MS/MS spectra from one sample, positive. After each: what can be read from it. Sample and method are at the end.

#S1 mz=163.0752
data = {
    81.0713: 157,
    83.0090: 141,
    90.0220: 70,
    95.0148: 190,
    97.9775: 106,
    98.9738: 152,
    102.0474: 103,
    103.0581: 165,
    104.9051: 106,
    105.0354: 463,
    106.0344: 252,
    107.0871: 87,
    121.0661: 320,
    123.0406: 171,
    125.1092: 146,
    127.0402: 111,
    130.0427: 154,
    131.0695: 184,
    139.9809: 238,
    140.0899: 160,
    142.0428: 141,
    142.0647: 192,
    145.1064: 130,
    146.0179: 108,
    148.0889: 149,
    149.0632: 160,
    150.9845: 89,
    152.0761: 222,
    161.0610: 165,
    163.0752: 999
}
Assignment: Tentative composition C10H11O2+. Possibly formed in the source. Some main peaks are unassigned, so the spectrum may be mixed. Retention 182 s.

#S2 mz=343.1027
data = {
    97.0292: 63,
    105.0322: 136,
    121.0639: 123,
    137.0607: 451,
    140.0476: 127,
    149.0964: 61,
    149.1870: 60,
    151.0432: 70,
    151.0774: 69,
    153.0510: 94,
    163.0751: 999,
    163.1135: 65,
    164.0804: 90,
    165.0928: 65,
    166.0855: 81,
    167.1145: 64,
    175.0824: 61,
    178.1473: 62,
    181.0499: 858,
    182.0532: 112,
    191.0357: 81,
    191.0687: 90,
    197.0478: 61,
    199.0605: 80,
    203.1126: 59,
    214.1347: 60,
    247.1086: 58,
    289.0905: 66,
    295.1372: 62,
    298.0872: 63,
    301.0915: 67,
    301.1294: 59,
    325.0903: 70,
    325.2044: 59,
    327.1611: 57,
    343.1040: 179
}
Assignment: Tentative composition C15H19O9+. Estimated probability 0.57. Retention 189 s.
Peaks: m/z 343.1040 C15H19O9+ (precursor); m/z 325.0903 C15H17O8+; m/z 301.0915 C13H17O8+; m/z 289.0905 C12H17O8+; m/z 199.0605 C9H11O5+; m/z 191.0687 C11H11O3+; m/z 191.0357 C10H7O4+; m/z 181.0499 C9H9O4+; m/z 163.0751 C10H11O2+; m/z 149.0964 C10H13O+; m/z 137.0607 C8H9O2+; m/z 121.0639 C8H9O+; m/z 105.0322 C7H5O+; m/z 97.0292 C5H5O2+

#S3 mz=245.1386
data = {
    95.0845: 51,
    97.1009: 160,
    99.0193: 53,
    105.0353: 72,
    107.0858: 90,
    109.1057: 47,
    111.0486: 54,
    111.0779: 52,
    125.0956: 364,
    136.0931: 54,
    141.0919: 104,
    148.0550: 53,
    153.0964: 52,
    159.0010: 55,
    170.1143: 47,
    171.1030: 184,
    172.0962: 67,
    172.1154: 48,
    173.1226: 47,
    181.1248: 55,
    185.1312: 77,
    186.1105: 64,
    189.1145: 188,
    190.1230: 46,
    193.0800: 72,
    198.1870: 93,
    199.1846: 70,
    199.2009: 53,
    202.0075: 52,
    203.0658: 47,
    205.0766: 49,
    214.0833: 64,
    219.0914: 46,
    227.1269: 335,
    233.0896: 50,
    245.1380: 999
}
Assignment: Tentative composition C12H21O5+. Retention 192 s.

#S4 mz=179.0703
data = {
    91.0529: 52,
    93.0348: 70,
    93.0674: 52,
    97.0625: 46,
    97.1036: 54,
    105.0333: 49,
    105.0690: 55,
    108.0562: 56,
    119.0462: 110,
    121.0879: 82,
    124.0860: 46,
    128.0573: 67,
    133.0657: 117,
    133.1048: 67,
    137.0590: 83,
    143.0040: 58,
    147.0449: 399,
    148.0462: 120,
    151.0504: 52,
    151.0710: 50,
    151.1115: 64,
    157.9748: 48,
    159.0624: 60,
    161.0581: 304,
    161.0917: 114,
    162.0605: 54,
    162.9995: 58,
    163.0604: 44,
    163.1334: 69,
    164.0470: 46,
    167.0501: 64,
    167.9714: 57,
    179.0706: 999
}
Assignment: Tentatively Coniferyl aldehyde, COc1cc(C=CC=O)ccc1O or a related isomer (C10H10O3, [M+H]+). Retention 192 s.

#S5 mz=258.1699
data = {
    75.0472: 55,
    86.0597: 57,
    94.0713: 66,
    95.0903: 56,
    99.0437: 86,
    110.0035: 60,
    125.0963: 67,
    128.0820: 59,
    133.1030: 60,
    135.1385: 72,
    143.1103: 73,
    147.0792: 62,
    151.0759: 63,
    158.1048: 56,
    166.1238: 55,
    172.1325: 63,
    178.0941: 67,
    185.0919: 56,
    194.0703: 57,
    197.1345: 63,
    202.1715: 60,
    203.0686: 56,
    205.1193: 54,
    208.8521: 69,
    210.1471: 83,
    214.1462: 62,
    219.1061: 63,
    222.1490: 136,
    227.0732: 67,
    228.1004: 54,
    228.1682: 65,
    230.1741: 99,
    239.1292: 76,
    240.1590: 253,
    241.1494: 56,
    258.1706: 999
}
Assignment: Tentative composition C13H24NO4+. Retention 192 s.

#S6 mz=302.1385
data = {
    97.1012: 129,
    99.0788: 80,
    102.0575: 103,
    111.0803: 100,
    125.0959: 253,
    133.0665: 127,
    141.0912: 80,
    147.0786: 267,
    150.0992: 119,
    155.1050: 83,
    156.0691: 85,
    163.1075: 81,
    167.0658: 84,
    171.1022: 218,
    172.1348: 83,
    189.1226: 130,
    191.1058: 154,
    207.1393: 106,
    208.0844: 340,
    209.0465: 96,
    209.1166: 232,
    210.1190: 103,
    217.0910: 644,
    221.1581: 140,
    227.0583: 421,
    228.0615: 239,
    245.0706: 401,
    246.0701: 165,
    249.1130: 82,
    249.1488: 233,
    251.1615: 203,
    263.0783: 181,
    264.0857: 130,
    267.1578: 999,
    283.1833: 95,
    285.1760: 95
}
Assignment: Tentative composition C17H20NO4+. Some main peaks are unassigned, so the spectrum may be mixed. Retention 197 s.

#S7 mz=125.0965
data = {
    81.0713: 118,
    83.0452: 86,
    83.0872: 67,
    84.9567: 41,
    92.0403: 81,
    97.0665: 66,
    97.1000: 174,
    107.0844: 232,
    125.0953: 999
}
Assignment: Tentative composition C8H13O+. A better scan would help confirm this. Estimated probability 0.90. Retention 198 s.
Peaks: m/z 125.0953 C8H13O+ (precursor); m/z 107.0844 C8H11+; m/z 97.1000 C7H13+; m/z 81.0713 C6H9+
Possible structures for C8H12O [M+H]+ (probability): 7% 2,4-dimethylhexa-1,4-dien-3-one, C=C(C)C(=O)C(C)=CC; 3% 2,6-Octadienal, CC=CCCC=CC=O; 90% other

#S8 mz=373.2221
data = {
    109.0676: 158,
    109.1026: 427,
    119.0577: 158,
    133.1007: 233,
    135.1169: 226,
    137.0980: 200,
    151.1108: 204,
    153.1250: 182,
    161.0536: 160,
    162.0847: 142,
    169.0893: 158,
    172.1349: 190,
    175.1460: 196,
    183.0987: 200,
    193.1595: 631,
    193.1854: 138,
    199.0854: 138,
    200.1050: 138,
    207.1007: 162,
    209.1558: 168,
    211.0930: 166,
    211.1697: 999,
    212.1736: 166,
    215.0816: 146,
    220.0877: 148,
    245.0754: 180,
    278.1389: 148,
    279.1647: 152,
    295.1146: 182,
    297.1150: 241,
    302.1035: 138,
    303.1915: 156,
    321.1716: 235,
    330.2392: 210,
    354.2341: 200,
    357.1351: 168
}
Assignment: Ion C19H33O7+, likely [M+H]+ of C19H32O7; structure open. Some main peaks are unassigned, so the spectrum may be mixed. Retention 200 s.

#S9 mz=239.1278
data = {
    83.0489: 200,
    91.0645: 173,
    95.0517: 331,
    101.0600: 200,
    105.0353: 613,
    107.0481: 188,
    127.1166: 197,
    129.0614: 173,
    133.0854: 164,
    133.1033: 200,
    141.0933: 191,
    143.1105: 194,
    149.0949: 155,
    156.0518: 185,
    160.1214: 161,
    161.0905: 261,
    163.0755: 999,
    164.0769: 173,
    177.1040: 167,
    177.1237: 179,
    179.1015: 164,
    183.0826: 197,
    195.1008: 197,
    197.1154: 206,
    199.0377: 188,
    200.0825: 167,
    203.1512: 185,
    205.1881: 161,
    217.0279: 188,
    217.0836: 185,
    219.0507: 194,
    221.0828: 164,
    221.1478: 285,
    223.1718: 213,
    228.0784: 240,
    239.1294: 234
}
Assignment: Tentative composition C13H19O4+. Some main peaks are unassigned, so the spectrum may be mixed. Retention 200 s.

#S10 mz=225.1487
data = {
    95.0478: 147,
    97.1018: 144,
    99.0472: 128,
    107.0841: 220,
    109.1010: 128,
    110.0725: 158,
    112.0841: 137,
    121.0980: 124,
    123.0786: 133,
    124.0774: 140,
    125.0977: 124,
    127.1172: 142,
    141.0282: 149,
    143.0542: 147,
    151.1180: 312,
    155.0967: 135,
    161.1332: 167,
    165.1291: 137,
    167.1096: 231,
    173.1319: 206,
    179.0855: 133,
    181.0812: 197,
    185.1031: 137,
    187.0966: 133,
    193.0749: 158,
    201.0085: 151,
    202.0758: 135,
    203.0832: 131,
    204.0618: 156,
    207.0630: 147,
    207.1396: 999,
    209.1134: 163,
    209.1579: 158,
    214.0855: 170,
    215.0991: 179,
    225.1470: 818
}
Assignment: Tentative composition C13H21O3+. Retention 201 s.

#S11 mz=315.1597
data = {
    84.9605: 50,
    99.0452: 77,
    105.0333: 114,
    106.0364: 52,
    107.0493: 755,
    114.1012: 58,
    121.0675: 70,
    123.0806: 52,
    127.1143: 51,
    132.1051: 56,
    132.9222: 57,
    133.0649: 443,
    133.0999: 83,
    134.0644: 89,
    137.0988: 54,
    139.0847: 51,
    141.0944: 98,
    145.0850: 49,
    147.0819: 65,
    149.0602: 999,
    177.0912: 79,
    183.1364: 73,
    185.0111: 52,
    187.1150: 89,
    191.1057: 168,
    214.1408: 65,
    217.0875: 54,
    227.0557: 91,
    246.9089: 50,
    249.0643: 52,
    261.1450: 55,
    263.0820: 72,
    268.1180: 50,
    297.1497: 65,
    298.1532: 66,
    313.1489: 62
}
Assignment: Likely Platyphyllonol, O=C(CCc1ccc(O)cc1)CC(O)CCc1ccc(O)cc1 or a close isomer (C19H22O4, [M+H]+). Class: Diarylheptanoids. Estimated probability 0.78. Retention 201 s.
Peaks: m/z 297.1497 C19H21O3+; m/z 217.0875 C13H13O3+; m/z 191.1057 C12H15O2+; m/z 183.1364 C11H19O2+; m/z 177.0912 C11H13O2+; m/z 149.0602 C9H9O2+; m/z 147.0819 C10H11O+; m/z 145.0850 C7H13O3+; m/z 133.0999 C10H13+; m/z 133.0649 C9H9O+; m/z 123.0806 C8H11O+; m/z 107.0493 C7H7O+; m/z 105.0333 C7H5O+; m/z 99.0452 C5H7O2+
Possible structures for C19H22O4 [M+H]+ (probability): 34% Platyphyllonol, O=C(CCc1ccc(O)cc1)CC(O)CCc1ccc(O)cc1; 66% other

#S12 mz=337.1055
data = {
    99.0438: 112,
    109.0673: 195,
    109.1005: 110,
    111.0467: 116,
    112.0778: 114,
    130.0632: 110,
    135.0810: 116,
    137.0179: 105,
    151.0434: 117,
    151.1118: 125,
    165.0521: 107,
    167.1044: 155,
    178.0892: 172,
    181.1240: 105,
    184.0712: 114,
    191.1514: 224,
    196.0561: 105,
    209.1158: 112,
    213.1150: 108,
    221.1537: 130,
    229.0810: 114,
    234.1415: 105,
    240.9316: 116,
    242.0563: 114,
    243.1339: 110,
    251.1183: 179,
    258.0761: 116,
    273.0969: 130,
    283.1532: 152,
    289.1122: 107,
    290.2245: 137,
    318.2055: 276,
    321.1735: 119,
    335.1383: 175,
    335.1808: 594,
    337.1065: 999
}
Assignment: Tentative composition C18H18NaO5+. A better scan would help confirm this. Some main peaks are unassigned, so the spectrum may be mixed. Retention 202 s.

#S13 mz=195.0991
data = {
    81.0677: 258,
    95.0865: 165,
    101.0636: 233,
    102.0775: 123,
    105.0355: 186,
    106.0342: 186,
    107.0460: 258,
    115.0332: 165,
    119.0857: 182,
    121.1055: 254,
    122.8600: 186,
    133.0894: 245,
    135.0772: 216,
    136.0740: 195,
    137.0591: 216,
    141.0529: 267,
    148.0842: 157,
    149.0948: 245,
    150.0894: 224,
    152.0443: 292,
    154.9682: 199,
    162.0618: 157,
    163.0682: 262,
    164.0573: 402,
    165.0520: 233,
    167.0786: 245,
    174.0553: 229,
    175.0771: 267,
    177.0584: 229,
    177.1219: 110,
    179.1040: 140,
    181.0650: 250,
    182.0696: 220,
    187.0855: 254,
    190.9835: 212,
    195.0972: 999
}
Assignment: Losses from the precursor: CH5N to 164.0573, C2H4O2 to 135.0772. Low-mass fragments fit 95.0865 C7H11+. Retention 204 s.

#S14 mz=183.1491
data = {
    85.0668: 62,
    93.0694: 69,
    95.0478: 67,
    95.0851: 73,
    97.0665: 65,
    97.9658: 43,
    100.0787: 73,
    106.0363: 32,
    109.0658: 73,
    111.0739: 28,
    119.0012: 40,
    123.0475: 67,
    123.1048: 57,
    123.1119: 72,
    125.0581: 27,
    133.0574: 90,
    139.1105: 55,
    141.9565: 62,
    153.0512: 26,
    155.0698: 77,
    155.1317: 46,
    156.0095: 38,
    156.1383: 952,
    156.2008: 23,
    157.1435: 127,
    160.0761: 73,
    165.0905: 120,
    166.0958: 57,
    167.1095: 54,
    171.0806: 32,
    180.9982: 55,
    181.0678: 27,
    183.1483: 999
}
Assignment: Ion C10H19N2O+, likely [M+H]+ of C10H18N2O; structure open. A better scan would help confirm this. Estimated probability 0.89. Retention 205 s.
Peaks: m/z 183.1483 C10H19N2O+ (precursor); m/z 156.1383 C9H18NO+; m/z 139.1105 C9H15O+; m/z 109.0658 C7H9O+; m/z 95.0851 C7H11+; m/z 95.0478 C6H7O+; m/z 93.0694 C7H9+

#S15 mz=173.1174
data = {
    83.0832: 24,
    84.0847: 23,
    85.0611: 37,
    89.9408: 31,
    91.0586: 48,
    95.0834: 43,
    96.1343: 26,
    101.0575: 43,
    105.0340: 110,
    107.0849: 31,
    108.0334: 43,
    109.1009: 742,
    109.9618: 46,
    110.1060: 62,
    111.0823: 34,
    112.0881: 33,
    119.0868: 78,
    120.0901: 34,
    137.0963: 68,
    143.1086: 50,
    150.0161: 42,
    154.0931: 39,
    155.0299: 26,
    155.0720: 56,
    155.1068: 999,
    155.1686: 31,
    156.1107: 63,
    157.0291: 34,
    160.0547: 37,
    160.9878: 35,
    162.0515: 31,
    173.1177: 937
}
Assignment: Ion C9H17O3+, likely [M+H]+ of C9H16O3; structure open. A better scan would help confirm this. Estimated probability 0.86. Retention 207 s.
Peaks: m/z 173.1177 C9H17O3+ (precursor); m/z 155.1068 C9H15O2+; m/z 137.0963 C9H13O+; m/z 119.0868 C9H11+; m/z 109.1009 C8H13+

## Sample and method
Organism: Homo sapiens
MS platform: maXis (Bruker Daltonics maXis series)
Study design: Human stool samples were profiled to compare high and low biomass swab and extraction approaches by LC-MS/MS. Runs include a dilution series of a stool sample and plate-based swab extractions.
Preparation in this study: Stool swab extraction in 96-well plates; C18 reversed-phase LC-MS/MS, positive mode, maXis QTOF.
Material: human stool
Data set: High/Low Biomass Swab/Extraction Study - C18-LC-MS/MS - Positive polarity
